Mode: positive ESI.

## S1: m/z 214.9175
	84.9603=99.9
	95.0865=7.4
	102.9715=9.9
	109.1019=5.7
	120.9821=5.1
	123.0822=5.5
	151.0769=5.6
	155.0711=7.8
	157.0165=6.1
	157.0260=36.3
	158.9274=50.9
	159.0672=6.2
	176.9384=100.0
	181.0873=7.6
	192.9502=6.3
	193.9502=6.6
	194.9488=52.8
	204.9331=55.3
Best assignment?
Reads as inorganic or metal-containing ion. Estimated probability 0.80. It comes off at 2.5 min.

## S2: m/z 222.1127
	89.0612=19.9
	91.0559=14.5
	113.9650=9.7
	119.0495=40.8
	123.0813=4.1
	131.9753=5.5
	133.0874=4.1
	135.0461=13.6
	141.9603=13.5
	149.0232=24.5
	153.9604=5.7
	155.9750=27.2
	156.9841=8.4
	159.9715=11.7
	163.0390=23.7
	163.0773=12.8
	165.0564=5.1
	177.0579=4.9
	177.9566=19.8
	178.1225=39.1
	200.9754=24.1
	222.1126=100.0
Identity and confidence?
Neutral losses: CO2 to 178.1225, C3H9N to 163.0390. Assigned ions: 178.1225 C11H16NO+, 163.0390 C9H7O3+, 149.0232 C8H5O3+, 119.0495 C8H7O+. Tentative composition C12H16NO3+. It comes off at 2.7 min.

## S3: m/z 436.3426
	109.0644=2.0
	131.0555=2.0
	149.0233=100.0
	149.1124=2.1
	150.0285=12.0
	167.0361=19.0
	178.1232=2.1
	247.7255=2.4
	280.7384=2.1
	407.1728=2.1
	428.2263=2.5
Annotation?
Tentative composition C26H46NO4+. This scan alone may not settle the call. Estimated probability 0.70. It comes off at 2.7 min.

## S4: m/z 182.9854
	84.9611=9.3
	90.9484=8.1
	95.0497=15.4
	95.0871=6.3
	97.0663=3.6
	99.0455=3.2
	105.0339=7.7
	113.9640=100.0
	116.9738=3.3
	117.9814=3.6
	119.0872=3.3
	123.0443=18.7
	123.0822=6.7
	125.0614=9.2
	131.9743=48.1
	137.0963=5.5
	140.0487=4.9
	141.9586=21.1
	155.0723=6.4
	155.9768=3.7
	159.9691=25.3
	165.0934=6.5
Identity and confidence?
Probably not a sample metabolite as such: iron adduct ion, FeC5H7N2O2+. This scan alone may not settle the call. Estimated probability 0.92. It comes off at 2.7 min.

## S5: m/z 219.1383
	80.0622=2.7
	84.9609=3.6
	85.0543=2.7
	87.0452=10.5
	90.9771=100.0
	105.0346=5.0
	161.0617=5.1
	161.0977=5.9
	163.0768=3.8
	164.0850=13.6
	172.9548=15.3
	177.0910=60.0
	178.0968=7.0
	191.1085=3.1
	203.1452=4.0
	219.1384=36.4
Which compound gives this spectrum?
Neutral losses: C3H6 to 177.0910. Ion formula C14H19O2+; adduct and structure open. This scan alone may not settle the call. It comes off at 2.7 min.

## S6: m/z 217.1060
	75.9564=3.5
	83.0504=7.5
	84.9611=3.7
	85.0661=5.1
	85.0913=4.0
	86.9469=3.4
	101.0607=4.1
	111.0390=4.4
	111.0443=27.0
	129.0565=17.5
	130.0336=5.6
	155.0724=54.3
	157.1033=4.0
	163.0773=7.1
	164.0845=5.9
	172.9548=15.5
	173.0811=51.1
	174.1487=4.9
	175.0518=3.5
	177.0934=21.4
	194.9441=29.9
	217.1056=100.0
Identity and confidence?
Tentative composition C9H14N4NaO+. This scan alone may not settle the call. It comes off at 2.8 min.

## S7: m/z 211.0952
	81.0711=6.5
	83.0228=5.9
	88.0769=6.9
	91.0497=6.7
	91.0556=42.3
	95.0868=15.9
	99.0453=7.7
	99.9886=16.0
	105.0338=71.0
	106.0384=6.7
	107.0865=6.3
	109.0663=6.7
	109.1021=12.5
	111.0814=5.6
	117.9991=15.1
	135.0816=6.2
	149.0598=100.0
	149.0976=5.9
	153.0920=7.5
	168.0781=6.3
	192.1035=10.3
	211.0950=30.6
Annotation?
Tentative composition C9H16NaO4+. This scan alone may not settle the call. It comes off at 2.8 min.

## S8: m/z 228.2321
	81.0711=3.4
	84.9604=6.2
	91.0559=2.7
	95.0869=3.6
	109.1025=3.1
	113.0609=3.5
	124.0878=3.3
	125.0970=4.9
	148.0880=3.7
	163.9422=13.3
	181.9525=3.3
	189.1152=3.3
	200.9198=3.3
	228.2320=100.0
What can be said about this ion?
Tentative composition C14H30NO+. This scan alone may not settle the call. It comes off at 2.8 min.

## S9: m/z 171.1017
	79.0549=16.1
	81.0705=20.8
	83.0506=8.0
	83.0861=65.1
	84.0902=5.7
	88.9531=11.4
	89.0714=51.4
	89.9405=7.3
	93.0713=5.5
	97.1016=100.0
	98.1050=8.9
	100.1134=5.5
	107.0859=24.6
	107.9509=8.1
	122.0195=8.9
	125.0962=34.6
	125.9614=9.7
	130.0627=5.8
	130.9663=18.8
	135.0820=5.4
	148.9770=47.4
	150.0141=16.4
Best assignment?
Neutral losses: CH2O2 to 125.0962, CH2O2 + H2O to 107.0859, C2H2O3 to 97.1016. Fragments: 125.0962 C8H13O+, 107.0859 C8H11+, 97.1016 C7H13+, 83.0861 C6H11+, 81.0705 C6H9+, 79.0549 C6H7+. C9H15O3+; most likely C9H14O3 as [M+H]+. No structure assigned. Estimated probability 0.76. It comes off at 2.8 min.

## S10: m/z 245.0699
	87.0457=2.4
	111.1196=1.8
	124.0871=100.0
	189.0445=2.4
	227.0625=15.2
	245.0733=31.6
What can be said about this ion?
Small ions: 124.0871 C6H10N3+. Candidate ion formulas, none certain: C8H13N4O3S+ (63% of fragment height). It comes off at 2.8 min.

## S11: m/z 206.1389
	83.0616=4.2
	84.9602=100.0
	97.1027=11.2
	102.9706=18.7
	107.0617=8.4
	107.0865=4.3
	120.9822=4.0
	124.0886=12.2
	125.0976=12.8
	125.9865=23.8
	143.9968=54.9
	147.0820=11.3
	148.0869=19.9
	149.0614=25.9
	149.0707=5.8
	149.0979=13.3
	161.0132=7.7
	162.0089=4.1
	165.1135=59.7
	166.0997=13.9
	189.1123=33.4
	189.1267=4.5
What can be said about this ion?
Neutral losses: NH3 to 189.1123. Ion formula C9H20NO4+; adduct and structure open. This scan alone may not settle the call. Some main peaks are unassigned, so the spectrum may be mixed. It comes off at 2.8 min.

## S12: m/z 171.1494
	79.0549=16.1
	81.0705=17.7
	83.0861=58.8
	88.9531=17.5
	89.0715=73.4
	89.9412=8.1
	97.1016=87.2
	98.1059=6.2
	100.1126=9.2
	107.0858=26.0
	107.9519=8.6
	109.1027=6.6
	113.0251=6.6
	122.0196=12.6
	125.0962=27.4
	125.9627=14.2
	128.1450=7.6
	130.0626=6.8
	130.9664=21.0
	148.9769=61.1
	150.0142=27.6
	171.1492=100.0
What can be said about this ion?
Assigned ions: 125.0962 C8H13O+, 107.0858 C8H11+, 97.1016 C7H13+, 89.0715 C3H9N2O+, 83.0861 C6H11+, 81.0705 C6H9+. C9H19N2O+; most likely C9H18N2O as [M+H]+. No structure assigned. Estimated probability 0.89. It comes off at 2.8 min.
Possible structures for C9H18N2O [M+H]+ (probability): 0.12 1-Cyclohexyl-3-ethylurea, CCNC(=O)NC1CCCCC1 | 0.88 not listed

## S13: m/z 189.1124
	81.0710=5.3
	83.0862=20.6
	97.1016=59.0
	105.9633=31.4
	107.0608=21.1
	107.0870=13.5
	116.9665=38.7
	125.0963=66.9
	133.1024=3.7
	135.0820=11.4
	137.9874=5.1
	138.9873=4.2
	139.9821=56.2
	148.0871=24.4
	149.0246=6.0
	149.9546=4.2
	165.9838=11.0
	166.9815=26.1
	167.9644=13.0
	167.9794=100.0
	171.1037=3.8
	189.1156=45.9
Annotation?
Neutral losses: 3 H2O to 135.0820, CH2O2 + H2O to 125.0963. Assigned ions: 125.0963 C8H13O+, 97.1016 C7H13+, 83.0862 C6H11+, 81.0710 C6H9+. Tentative composition C9H17O4+. Some main peaks are unassigned, so the spectrum may be mixed. It comes off at 2.9 min.

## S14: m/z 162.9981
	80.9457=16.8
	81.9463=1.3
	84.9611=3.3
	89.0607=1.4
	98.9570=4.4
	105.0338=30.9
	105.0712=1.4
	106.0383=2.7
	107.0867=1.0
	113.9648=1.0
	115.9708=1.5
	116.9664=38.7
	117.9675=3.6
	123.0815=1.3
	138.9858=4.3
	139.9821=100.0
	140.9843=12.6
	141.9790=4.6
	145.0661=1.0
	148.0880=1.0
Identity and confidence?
Reads as inorganic or metal-containing ion. Estimated probability 0.80. It comes off at 2.9 min.

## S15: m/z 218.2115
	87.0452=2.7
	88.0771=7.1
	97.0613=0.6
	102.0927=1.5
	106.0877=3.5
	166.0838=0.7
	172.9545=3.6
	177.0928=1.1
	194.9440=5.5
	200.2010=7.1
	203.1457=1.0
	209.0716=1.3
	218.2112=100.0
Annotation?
Neutral losses: H2O to 200.2010. Peaks explained: 200.2010 C12H26NO+, 87.0452 C4H7O2+. Ion formula C12H28NO2+; adduct and structure open. It comes off at 2.9 min.

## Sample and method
Instrument: Orbitrap (Q-Exactive)
Study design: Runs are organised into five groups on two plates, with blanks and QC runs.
Run type: blank
Repository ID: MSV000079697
